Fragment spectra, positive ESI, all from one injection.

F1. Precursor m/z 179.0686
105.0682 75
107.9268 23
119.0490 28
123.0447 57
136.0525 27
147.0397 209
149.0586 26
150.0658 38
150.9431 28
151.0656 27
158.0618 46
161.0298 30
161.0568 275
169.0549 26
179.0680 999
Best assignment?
Likely formula C10H10O3 ([M+H]+, ion C10H11O3+). RT 2.8 min.

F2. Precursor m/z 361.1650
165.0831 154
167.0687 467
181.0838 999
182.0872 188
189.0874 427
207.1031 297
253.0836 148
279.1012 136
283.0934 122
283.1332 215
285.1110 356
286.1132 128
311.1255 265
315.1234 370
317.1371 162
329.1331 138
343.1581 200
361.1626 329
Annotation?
Tentative composition C20H25O6+. This scan alone may not settle the call. RT 2.6 min.
Peaks:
- 361.1626 precursor
- 317.1371 C18H21O5+ loss of C2H4O
- 315.1234 C18H19O5+ loss of C2H6O
- 311.1255 C19H19O4+ loss of CH6O2
- 285.1110 C17H17O4+ loss of C3H8O2
- 283.1332 C18H19O3+ loss of C2H6O3
- 283.0934 C17H15O4+ loss of C3H10O2
- 279.1012 C18H15O3+ loss of C2H10O3
- 181.0838 C10H13O3+ loss of C10H12O3
- 167.0687 C9H11O3+ loss of C11H14O3

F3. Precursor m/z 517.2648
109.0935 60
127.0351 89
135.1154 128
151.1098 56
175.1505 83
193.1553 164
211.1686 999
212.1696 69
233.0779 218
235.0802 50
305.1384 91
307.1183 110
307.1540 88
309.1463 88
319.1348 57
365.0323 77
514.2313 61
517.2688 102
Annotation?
Tentative composition C25H41O11+. Likely class: Fatty Acyls. RT 3.0 min.
Peaks:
- 319.1348 C14H23O8+ loss of C11H18O3
- 307.1540 C17H23O5+
- 233.0779 C13H13O4+
- 211.1686 C13H23O2+
- 151.1098 C10H15O+
- 135.1154 C10H15+

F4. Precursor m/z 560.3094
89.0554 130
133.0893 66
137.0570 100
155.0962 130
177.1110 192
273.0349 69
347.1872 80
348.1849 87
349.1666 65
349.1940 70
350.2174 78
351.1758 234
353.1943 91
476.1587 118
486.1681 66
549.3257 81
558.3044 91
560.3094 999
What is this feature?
Tentative composition C27H46NO11+. This scan alone may not settle the call. RT 3.0 min.

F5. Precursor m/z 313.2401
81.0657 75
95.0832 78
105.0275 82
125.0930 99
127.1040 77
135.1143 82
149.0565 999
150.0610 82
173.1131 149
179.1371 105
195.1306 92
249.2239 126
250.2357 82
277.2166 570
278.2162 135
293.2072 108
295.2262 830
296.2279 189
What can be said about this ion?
Tentative composition C18H33O4+. This scan alone may not settle the call. Much of the strong signal is not assigned to this ion. RT 4.1 min.

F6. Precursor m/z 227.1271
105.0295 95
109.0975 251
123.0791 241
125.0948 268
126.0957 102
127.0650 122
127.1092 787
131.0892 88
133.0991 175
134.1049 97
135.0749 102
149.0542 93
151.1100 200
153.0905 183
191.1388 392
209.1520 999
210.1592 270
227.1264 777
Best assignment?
Tentative composition C12H19O4+. This scan alone may not settle the call. Much of the strong signal is not assigned to this ion. RT 2.7 min.

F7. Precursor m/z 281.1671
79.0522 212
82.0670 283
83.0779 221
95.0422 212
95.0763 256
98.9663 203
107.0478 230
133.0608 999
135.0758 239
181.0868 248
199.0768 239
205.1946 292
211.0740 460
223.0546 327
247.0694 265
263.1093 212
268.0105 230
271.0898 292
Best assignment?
No confident formula. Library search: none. RT 3.7 min.

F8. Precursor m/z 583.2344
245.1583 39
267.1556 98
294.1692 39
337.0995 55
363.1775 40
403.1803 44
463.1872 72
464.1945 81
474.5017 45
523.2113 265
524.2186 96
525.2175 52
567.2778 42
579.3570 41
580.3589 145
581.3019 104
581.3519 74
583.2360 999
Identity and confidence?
Tentative composition C26H40NaO13+. This scan alone may not settle the call. RT 3.6 min.
Peaks:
- 583.2360 precursor
- 523.2113 C24H36NaO11+ loss of C2H4O2
- 463.1872 C22H32NaO9+ loss of C4H8O4
- 403.1803 C15H31O12+ loss of C11H9NaO
- 337.0995 C9H21O13+

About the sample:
Source: Homo sapiens
Instrument: maXis
Material: skin
Clinical group: healthy
Dataset: DrugMetabolism
Accession: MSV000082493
